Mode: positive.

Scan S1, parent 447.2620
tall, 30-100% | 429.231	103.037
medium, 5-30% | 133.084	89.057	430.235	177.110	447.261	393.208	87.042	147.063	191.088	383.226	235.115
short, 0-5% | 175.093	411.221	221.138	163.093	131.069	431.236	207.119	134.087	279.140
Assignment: Small ions: 103.037 C4H7O3+, 89.057 C4H9O2+. Often a marker: 89.057 (polyethylene glycol unit); isomers are possible. Formula candidates: C20H39N4O5S+ (score 0.28, explains 97%). RT = 2.6 min

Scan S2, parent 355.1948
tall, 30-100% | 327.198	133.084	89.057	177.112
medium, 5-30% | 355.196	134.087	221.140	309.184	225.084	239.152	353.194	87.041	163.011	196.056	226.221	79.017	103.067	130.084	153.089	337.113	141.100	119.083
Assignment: Likely formula C15H30O9 ([M+H]+, ion C15H31O9+). (p = 0.75). RT = 2.6 min.
Structure candidates for C15H30O9 [M+H]+, most likely first: 0.19 O=COCCOCCOCCOCCOCCOCCOCCO (in silico) | 0.81 not listed
Peak formulas, by exact mass: m/z 79.017 C5H3O+ | m/z 89.057 C4H9O2+ | m/z 119.083 C9H11+ | m/z 153.089 C9H13O2+ | m/z 177.112 C8H17O4+ | m/z 221.140 C10H21O5+ | m/z 327.198 C14H31O8+ loss of CO | m/z 355.196 C15H31O9+ (precursor)

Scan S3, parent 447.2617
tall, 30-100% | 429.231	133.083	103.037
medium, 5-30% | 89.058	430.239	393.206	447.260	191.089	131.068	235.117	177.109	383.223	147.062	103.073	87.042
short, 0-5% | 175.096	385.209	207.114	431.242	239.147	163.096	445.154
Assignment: Small ions: 103.037 C4H7O3+, 89.058 C4H9O2+, 87.042 C4H7O2+. Often a marker: 89.058 (polyethylene glycol unit); isomers are possible. Formula candidates: C20H39N4O5S+ (score 0.29, explains 100%). RT = 2.6 min

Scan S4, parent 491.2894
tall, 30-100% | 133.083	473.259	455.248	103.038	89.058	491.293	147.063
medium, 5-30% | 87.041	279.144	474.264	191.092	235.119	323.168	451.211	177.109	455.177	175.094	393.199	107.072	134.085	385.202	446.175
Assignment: Best ion formula, uncertain: C28H44O5P+. This spectrum alone may not be enough to confirm it. Some main peaks are unassigned, so the spectrum may be mixed. RT = 2.7 min

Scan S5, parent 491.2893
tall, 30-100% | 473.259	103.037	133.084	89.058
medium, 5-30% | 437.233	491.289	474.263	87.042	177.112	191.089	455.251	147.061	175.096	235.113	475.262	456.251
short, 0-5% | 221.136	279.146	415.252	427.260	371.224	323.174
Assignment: Best ion formula, uncertain: C28H44O5P+. This spectrum alone may not be enough to confirm it. Some main peaks are unassigned, so the spectrum may be mixed. RT = 2.7 min

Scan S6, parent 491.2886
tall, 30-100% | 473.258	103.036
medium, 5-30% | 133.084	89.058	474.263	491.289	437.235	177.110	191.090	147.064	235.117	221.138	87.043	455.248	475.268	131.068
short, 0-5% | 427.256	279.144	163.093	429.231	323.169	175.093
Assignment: Best ion formula, uncertain: C28H44O5P+. This spectrum alone may not be enough to confirm it. Some main peaks are unassigned, so the spectrum may be mixed. RT = 2.7 min

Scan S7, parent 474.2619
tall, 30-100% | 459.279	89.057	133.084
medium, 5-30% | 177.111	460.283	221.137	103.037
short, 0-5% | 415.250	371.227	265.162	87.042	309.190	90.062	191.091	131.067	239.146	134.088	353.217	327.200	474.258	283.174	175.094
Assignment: Small ions: 103.037 C4H7O3+, 89.057 C4H9O2+. Often a marker: 89.057 (polyethylene glycol unit); isomers are possible. RT = 2.7 min

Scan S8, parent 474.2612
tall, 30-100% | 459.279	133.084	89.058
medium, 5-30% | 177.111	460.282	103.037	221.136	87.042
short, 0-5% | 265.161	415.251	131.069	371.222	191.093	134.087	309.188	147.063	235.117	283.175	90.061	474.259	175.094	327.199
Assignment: Small ions: 103.037 C4H7O3+, 89.058 C4H9O2+, 87.042 C4H7O2+. Often a marker: 89.058 (polyethylene glycol unit); isomers are possible. RT = 2.7 min

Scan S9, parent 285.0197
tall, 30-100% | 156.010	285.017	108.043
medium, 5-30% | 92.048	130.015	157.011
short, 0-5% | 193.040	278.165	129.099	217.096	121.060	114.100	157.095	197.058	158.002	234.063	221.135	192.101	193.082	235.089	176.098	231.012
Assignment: [M+H]+ of C10H9ClN4O2S, probably Sulfachloropyridazine, Nc1ccc(S(=O)(=O)Nc2ccc(Cl)nn2)cc1. Likely class: Benzene and substituted derivatives. (p = 0.78). RT = 2.7 min.
Structure candidates for C10H9ClN4O2S [M+H]+, most likely first: 0.78 Sulfachloropyridazine, Nc1ccc(S(=O)(=O)Nc2ccc(Cl)nn2)cc1 | 0.05 Sulfaclozine, Nc1ccc(S(=O)(=O)Nc2cncc(Cl)n2)cc1 | 0.17 not listed
Peak formulas, by exact mass: m/z 92.048 C6H6N+ from *c1ccc(N)cc1 | m/z 108.043 C6H6NO+ | m/z 130.015 C4H5ClN3+ from *Nc1ccc(Cl)nn1 | m/z 156.010 C6H6NO2S+ from *S(=O)(=O)c1ccc(N)cc1 | m/z 285.017 C10H10ClN4O2S+ (precursor)

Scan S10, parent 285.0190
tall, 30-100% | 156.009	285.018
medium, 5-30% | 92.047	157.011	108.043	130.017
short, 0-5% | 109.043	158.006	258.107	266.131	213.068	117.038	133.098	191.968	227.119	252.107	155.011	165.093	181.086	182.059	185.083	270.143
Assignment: [M+H]+ of C10H9ClN4O2S, probably Sulfachloropyridazine, Nc1ccc(S(=O)(=O)Nc2ccc(Cl)nn2)cc1. Likely class: Benzene and substituted derivatives. (p = 0.88). RT = 2.7 min.
Structure candidates for C10H9ClN4O2S [M+H]+, most likely first: 0.88 Sulfachloropyridazine, Nc1ccc(S(=O)(=O)Nc2ccc(Cl)nn2)cc1 | 0.04 Sulfaclozine, Nc1ccc(S(=O)(=O)Nc2cncc(Cl)n2)cc1 | 0.08 not listed
Peak formulas, by exact mass: m/z 108.043 C6H6NO+ | m/z 130.017 C4H5ClN3+ from *Nc1ccc(Cl)nn1 | m/z 285.018 C10H10ClN4O2S+ (precursor)

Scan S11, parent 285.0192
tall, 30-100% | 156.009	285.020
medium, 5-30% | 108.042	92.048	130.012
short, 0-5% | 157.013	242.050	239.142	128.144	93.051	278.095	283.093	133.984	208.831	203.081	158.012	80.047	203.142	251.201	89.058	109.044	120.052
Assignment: [M+H]+ of C10H9ClN4O2S, probably Sulfachloropyridazine, Nc1ccc(S(=O)(=O)Nc2ccc(Cl)nn2)cc1. Likely class: Benzene and substituted derivatives. (p = 0.89). RT = 2.8 min.
Structure candidates for C10H9ClN4O2S [M+H]+, most likely first: 0.89 Sulfachloropyridazine, Nc1ccc(S(=O)(=O)Nc2ccc(Cl)nn2)cc1 | 0.04 Sulfaclozine, Nc1ccc(S(=O)(=O)Nc2cncc(Cl)n2)cc1 | 0.07 not listed
Peak formulas, by exact mass: m/z 92.048 C6H6N+ from *c1ccc(N)cc1 | m/z 156.009 C6H6NO2S+ from *S(=O)(=O)c1ccc(N)cc1 | m/z 285.020 C10H10ClN4O2S+ (precursor)

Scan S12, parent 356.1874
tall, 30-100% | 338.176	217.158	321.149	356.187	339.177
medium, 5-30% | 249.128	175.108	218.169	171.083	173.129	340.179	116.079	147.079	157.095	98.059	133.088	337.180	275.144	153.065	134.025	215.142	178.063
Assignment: Neutral losses: H2O to 338.176, H2O + NH3 to 321.149. Small ions: 116.079 C4H10N3O+. RT = 2.8 min

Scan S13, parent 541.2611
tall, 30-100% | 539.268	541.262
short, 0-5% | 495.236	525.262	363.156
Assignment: Best ion formula, uncertain: C22H46KO12+. This ion alone may not settle the call. Some main peaks are unassigned, so the spectrum may be mixed. RT = 2.8 min

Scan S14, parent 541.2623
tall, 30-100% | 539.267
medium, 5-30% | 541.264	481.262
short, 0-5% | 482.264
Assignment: Best ion formula, uncertain: C22H46KO12+. This ion alone may not settle the call. Some main peaks are unassigned, so the spectrum may be mixed. RT = 2.8 min

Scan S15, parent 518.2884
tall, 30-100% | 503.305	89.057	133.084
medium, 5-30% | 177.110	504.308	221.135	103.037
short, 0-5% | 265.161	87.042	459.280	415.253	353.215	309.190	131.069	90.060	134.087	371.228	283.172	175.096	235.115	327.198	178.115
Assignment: Small ions: 103.037 C4H7O3+, 89.057 C4H9O2+. Often a marker: 89.057 (polyethylene glycol unit); isomers are possible. RT = 2.8 min

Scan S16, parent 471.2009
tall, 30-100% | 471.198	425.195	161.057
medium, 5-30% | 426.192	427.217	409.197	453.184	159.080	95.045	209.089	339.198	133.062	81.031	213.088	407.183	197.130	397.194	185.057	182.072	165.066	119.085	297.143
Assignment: Likely Limonin, CC1(C)OC2CC(=O)OCC23C1CC(=O)C1(C)C3CCC2(C)C(c3ccoc3)OC(=O)C3OC321 or a close isomer (C26H30O8, [M+H]+). (p = 0.88). RT = 2.8 min.
Structure candidates for C26H30O8 [M+H]+, most likely first: 0.39 Limonin, CC1(C)OC2CC(=O)OCC23C1CC(=O)C1(C)C3CCC2(C)C(c3ccoc3)OC(=O)C3OC321 | 0.10 CC1(C)OC2CC(=O)OCC23C1CC(=O)C1(C)C3CCC2(C)C(c3ccco3)OC(=O)C3OC321 | 0.05 CC1(O)CC2CC(=O)OCC23C1CC(=O)C1(C)C3CCC2(C)C(c3ccoc3)OC(=O)C3OC321 | 0.46 not listed
Peak formulas, by exact mass: m/z 81.031 C5H5O+ | m/z 119.085 C9H11+ | m/z 159.080 C11H11O+ | m/z 161.057 C10H9O2+ | m/z 185.057 C12H9O2+ | m/z 197.130 C15H17+ | m/z 213.088 C14H13O2+ | m/z 397.194 C24H29O5+ loss of C2H2O3 | m/z 407.183 C25H27O5+ loss of CH2O2 + H2O | m/z 409.197 C25H29O5+ loss of CH2O3 | m/z 425.195 C25H29O6+ loss of CH2O2 | m/z 453.184 C26H29O7+ loss of H2O | m/z 471.198 C26H31O8+ (precursor)

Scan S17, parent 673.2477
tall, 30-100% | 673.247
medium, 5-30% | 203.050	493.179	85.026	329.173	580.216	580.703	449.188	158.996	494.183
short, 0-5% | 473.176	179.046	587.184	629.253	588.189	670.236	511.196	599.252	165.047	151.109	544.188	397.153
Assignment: Best ion formula, uncertain: C32H42NaO14+. (p = 0.55). RT = 2.8 min.
Structure candidates for C32H42O14 [M+Na]+, most likely first: 0.39 CC1(C)OC2CC(=O)OCC23C1CC(=O)C1(C)C3CCC(C)(C(OC2OC(CO)C(O)C(O)C2O)c2ccoc2)C12OC2C(=O)O | 0.61 not listed
Peak formulas, by exact mass: m/z 179.046 C11H8NaO+ | m/z 493.179 C26H30NaO8+ | m/z 599.252 C32H39O11+ loss of H3NaO3 | m/z 629.253 C31H42NaO12+ loss of CO2 | m/z 673.247 C32H42NaO14+ (precursor)

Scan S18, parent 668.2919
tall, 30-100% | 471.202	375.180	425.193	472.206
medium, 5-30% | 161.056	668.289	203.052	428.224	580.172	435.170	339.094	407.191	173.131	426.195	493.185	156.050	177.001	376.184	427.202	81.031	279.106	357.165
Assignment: Best ion formula, uncertain: C32H46NO14+. (p = 0.55). RT = 2.8 min.
Peak formulas, by exact mass: m/z 156.050 C3H10NO6+ | m/z 173.131 C13H17+ | m/z 177.001 C5H5O7+ | m/z 203.052 C8H11O6+ | m/z 279.106 C11H19O8+ | m/z 407.191 C18H31O10+ | m/z 425.193 C25H29O6+ | m/z 428.224 C21H34NO8+ | m/z 435.170 C15H31O14+ | m/z 493.185 C21H33O13+ | m/z 668.289 C32H46NO14+ (precursor)

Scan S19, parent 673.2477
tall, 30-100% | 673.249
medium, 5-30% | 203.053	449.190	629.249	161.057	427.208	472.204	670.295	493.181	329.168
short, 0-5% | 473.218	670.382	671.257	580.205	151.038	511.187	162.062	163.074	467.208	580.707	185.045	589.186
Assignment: Best ion formula, uncertain: C32H42NaO14+. (p = 0.76). RT = 2.8 min.
Structure candidates for C32H42O14 [M+Na]+, most likely first: 0.39 CC1(C)OC2CC(=O)OCC23C1CC(=O)C1(C)C3CCC(C)(C(OC2OC(CO)C(O)C(O)C2O)c2ccoc2)C12OC2C(=O)O | 0.10 CC(C)(O)C1CC(=O)C2(C)C(CCC3(C)C(OC4OC(CO)C(O)C(O)C4O)(c4ccoc4)OC(=O)C4OC423)C1(C)C=CC(=O)O | 0.04 Ichangin 4-glucoside, CC(C)(O)C1CC(=O)C2(C)C(CCC3(C)C(c4ccoc4)OC(=O)C4OC432)C12COC(=O)CC2OC1OC(CO)C(O)C(O)C1O | 0.47 not listed
Peak formulas, by exact mass: m/z 151.038 C8H7O3+ | m/z 161.057 C8H10NaO2+ | m/z 185.045 C8H9O5+ | m/z 329.168 C18H26NaO4+ | m/z 493.181 C26H30NaO8+ | m/z 511.187 C26H32NaO9+ | m/z 629.249 C31H42NaO12+ loss of CO2 | m/z 673.249 C32H42NaO14+ (precursor)

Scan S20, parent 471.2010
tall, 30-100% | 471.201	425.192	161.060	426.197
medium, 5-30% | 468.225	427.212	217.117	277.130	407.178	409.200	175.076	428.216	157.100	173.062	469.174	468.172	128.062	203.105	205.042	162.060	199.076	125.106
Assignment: Tentatively Limonin, CC1(C)OC2CC(=O)OCC23C1CC(=O)C1(C)C3CCC2(C)C(c3ccoc3)OC(=O)C3OC321 (C26H30O8, [M+H]+). Likely class: Steroids and steroid derivatives. (p = 0.56). RT = 2.9 min.
Structure candidates for C26H30O8 [M+H]+, most likely first: 0.56 Limonin, CC1(C)OC2CC(=O)OCC23C1CC(=O)C1(C)C3CCC2(C)C(c3ccoc3)OC(=O)C3OC321 | 0.07 CC12COC3C1C(C)(C=CC(=O)O2)C1CCC2(C)C(c4ccoc4)OC(=O)C4OC42C1(C)C3O | 0.04 CC1(C)OC2CC(=O)OCC23C1C(=O)CC1(C)C3CCC2(C)C(c3ccoc3)OC(=O)C3OC321 | 0.03 CC1(C)OC2CC(=O)OCC23C1CC(=O)C1(C)C3CCC2(C)C(c3ccco3)OC(=O)C3OC321 | 0.30 not listed
Peak formulas, by exact mass: m/z 157.100 C12H13+ | m/z 161.060 C10H9O2+ | m/z 175.076 C11H11O2+ | m/z 199.076 C13H11O2+ | m/z 203.105 C13H15O2+ | m/z 409.200 C25H29O5+ loss of CH2O3 | m/z 425.192 C25H29O6+ loss of CH2O2 | m/z 427.212 C25H31O6+ loss of CO2 | m/z 471.201 C26H31O8+ (precursor)

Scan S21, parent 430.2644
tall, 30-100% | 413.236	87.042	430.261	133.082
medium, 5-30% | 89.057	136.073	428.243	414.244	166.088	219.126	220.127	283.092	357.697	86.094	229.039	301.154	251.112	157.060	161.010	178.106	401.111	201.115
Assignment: Ion formula C18H40NO10+; adduct and structure open. A better scan would help confirm this. Some main peaks are unassigned, so the spectrum may be mixed. RT = 2.9 min

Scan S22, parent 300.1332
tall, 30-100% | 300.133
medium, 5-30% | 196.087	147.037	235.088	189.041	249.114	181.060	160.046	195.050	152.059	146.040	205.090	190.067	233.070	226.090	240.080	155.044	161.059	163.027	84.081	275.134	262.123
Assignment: Best ion formula, uncertain: C11H19ClN7O+. A better scan would help confirm this. RT = 2.9 min

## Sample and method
Species: Homo sapiens
MS platform: maXis impact HD
This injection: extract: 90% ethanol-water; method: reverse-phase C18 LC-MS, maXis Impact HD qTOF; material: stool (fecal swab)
Project: American Gut Phase 1 - Metabolomics
